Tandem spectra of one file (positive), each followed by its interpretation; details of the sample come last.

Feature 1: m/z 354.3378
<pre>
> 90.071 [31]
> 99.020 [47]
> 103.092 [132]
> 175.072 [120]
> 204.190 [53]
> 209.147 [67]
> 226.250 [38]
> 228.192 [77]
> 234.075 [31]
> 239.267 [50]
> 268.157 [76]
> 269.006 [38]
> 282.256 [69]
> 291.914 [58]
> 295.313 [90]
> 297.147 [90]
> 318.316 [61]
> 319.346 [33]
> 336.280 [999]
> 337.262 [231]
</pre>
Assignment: Best ion formula, uncertain: C22H44NO2+. Some main peaks are unassigned, so the spectrum may be mixed. RT = 13.5 min

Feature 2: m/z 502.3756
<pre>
> 120.110 [58]
> 121.065 [406] = C8H9O+
> 121.101 [48] = C9H13+
> 131.834 [58]
> 133.086 [999]
> 147.082 [113]
> 164.870 [55]
> 165.092 [528] = C10H13O2+
> 177.114 [69]
> 183.829 [54]
> 209.119 [249] = C12H17O3+
> 247.207 [337] = C17H27O+
> 255.801 [60]
> 264.273 [62]
> 271.155 [68] = C14H23O5+
> 291.232 [607]
> 359.208 [363] = C18H31O7+ (C9H21N lost)
> 367.287 [63]
> 378.063 [67]
> 393.091 [69]
</pre>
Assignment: [M+NH4]+ of C27H48O7; a weak lead is CCCCCCCCCc1ccc(OCCOCCOCCOCCOCCOCCO)cc1 or something close to it. RT = 12.9 min.
Possible structures for C27H48O7 [M+NH4]+ (probability): 0.37 CCCCCCCCCc1ccc(OCCOCCOCCOCCOCCOCCO)cc1 | 0.29 CCCCCCC(C)(C)c1ccc(OCCOCCOCCOCCOCCOCCO)cc1 | 0.04 CCC(C)CCC(CC)c1ccc(OCCOCCOCCOCCOCCOCCO)cc1 | 0.30 something else

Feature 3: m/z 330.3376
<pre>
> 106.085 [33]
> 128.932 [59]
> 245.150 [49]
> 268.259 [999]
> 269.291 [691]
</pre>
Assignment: Best ion formula, uncertain: C20H44NO2+. Some main peaks are unassigned, so the spectrum may be mixed. RT = 12.9 min

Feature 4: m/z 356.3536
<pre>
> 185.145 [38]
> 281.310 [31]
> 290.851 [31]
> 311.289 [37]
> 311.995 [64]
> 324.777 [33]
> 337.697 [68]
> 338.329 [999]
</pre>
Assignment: The ion is C22H46NO2+. A better scan would help confirm this. Some main peaks are unassigned, so the spectrum may be mixed. RT = 13.6 min

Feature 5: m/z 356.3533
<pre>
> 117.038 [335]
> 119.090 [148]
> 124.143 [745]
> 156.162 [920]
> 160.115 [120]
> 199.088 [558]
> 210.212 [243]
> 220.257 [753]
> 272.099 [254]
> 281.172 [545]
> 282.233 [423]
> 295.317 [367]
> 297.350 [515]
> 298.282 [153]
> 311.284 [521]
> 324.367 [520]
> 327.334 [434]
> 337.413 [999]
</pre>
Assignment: The ion is C22H46NO2+. RT = 13.1 min

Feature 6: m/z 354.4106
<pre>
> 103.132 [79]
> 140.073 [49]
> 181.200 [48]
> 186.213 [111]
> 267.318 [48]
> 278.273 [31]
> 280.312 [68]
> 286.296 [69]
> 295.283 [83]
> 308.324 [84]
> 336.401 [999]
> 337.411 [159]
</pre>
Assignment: Best ion formula, uncertain: C24H52N+. A better scan would help confirm this. RT = 13.3 min

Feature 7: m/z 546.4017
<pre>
> 121.065 [282] = C8H9O+
> 122.011 [60]
> 133.086 [999]
> 147.080 [93]
> 151.150 [50]
> 165.092 [488] = C10H13O2+
> 177.113 [268]
> 187.912 [58]
> 189.129 [88]
> 209.118 [158] = C12H17O3+
> 247.207 [528] = C17H27O+
> 291.234 [686]
> 311.728 [54]
> 315.180 [54]
> 324.090 [66]
> 336.983 [54]
> 343.103 [49]
> 403.233 [153] = C20H35O8+ (C9H21N lost)
> 405.987 [50]
> 441.194 [48]
> 504.489 [57]
> 516.788 [54]
</pre>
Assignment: [M+NH4]+ of C29H52O8; a weak lead is CCCCCCCCCc1ccc(OCCOCCOCCOCCOCCOCCOCCO)cc1 or something close to it. RT = 12.8 min.
Possible structures for C29H52O8 [M+NH4]+ (probability): 0.21 CCCCCCCCCc1ccc(OCCOCCOCCOCCOCCOCCOCCO)cc1 | 0.17 CCCCCCC(C)(C)c1ccc(OCCOCCOCCOCCOCCOCCOCCO)cc1 | 0.62 something else

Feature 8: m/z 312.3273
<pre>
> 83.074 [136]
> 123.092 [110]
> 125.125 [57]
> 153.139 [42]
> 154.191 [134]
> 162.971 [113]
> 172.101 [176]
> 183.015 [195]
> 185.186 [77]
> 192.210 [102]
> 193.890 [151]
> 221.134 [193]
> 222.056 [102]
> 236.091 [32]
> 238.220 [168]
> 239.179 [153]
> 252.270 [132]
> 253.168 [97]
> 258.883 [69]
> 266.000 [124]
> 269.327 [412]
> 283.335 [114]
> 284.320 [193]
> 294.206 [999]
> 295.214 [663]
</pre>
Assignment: Best ion formula, uncertain: C20H42NO+. A better scan would help confirm this. Some main peaks are unassigned, so the spectrum may be mixed. RT = 12.9 min

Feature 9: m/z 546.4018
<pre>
> 95.021 [46]
> 99.034 [47]
> 121.065 [259] = C8H9O+
> 133.086 [999]
> 147.081 [47] = C10H11O+
> 153.954 [45]
> 161.841 [49]
> 165.091 [269] = C10H13O2+
> 177.113 [206]
> 178.956 [47]
> 191.106 [42]
> 196.937 [47]
> 209.118 [202] = C12H17O3+
> 247.207 [381] = C17H27O+
> 291.232 [685] = C19H31O2+
> 303.913 [44]
> 318.116 [46]
> 318.148 [44]
> 327.761 [44]
> 335.260 [48]
> 340.098 [47]
> 346.872 [49]
> 403.234 [101] = C20H35O8+ (C9H21N lost)
</pre>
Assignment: [M+NH4]+ of C29H52O8; a weak lead is CCCCCCCCCc1ccc(OCCOCCOCCOCCOCCOCCOCCO)cc1 or something close to it. RT = 13.6 min.
Possible structures for C29H52O8 [M+NH4]+ (probability): 0.21 CCCCCCCCCc1ccc(OCCOCCOCCOCCOCCOCCOCCO)cc1 | 0.17 CCCCCCC(C)(C)c1ccc(OCCOCCOCCOCCOCCOCCOCCO)cc1 | 0.62 something else

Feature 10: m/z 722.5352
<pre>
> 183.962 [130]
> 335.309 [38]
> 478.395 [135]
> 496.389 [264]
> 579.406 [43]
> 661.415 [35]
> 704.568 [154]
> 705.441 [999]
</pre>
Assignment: Best ion formula, uncertain: C38H77NO9P+. A better scan would help confirm this. Some main peaks are unassigned, so the spectrum may be mixed. RT = 13.3 min

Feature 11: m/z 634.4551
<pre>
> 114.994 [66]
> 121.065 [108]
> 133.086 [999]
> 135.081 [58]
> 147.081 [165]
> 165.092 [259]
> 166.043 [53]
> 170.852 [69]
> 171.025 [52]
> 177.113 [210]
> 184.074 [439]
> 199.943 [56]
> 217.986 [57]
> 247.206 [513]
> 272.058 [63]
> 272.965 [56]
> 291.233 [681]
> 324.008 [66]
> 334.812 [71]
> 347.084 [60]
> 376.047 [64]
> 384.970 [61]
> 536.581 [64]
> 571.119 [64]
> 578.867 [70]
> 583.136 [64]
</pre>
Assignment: By mass alone: 165.092 C10H13O2+, 133.086 C6H13O3+, 121.065 C8H9O+. Often a marker: 133.086 (polyethylene glycol unit); isomers are possible. RT = 13.6 min

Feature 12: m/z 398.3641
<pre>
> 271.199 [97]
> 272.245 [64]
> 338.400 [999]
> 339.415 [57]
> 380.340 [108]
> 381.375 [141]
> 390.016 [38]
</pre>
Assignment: The ion is C24H48NO3+. A better scan would help confirm this. Some main peaks are unassigned, so the spectrum may be mixed. RT = 13.5 min

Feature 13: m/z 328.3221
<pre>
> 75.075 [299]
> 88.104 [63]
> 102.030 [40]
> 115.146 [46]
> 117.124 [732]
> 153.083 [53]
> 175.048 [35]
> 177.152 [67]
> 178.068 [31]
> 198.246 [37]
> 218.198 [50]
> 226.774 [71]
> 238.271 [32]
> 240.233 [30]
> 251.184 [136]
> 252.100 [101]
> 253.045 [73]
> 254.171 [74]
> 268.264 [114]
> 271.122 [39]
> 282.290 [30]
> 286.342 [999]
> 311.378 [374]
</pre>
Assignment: Best ion formula, uncertain: C20H42NO2+. Some main peaks are unassigned, so the spectrum may be mixed. RT = 12.9 min

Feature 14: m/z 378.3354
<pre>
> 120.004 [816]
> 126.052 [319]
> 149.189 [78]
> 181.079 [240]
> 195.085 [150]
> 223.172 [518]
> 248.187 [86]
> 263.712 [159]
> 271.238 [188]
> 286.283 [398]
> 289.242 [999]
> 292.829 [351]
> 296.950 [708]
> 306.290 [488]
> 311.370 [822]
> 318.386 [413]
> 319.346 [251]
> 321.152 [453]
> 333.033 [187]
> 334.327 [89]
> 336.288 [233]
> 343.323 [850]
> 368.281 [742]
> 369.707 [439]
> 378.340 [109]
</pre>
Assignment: Best ion formula, uncertain: C22H45NNaO2+. Another ion of the same compound would help confirm this. Some main peaks are unassigned, so the spectrum may be mixed. RT = 13.7 min

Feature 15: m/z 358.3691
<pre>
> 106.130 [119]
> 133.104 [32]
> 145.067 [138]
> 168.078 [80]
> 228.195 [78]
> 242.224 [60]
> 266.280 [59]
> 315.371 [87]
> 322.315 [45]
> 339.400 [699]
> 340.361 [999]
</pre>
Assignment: Best ion formula, uncertain: C22H48NO2+. RT = 13.5 min

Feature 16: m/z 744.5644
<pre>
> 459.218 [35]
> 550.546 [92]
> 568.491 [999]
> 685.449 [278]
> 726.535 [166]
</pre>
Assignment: The ion is C41H78NO10+. A better scan would help confirm this. RT = 13.7 min

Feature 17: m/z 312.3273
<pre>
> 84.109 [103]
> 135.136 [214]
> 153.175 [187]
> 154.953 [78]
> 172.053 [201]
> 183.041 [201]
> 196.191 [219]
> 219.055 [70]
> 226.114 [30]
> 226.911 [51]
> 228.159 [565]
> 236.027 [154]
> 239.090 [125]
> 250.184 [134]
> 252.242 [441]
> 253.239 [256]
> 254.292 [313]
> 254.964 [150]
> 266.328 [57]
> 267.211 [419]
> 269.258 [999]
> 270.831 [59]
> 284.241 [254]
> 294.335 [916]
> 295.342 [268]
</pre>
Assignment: Best ion formula, uncertain: C20H42NO+. A better scan would help confirm this. Some main peaks are unassigned, so the spectrum may be mixed. RT = 13.5 min

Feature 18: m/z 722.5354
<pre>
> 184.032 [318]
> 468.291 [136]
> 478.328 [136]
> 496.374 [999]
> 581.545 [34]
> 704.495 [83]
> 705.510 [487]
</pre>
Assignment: Best ion formula, uncertain: C38H77NO9P+. A better scan would help confirm this. RT = 13.7 min

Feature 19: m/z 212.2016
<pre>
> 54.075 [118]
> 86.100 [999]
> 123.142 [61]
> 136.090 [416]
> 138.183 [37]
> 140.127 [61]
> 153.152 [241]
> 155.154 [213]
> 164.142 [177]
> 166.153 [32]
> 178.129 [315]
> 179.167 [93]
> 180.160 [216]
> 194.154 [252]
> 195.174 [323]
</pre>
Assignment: Best ion formula, uncertain: C13H26NO+. Some main peaks are unassigned, so the spectrum may be mixed. RT = 13.5 min

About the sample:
Organism: Homo sapiens
Instrument: LTQ Orbitrap Velos
Study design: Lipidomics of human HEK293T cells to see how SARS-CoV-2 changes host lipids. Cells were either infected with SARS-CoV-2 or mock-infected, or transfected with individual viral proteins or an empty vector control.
Sample: material: cells; strain: HEK293T; time: 48 h
Study: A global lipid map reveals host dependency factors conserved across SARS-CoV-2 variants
Tags: SARS-CoV-2, coronavirus, COVID-19, lipidomics, triacylglycerol, lipid droplets
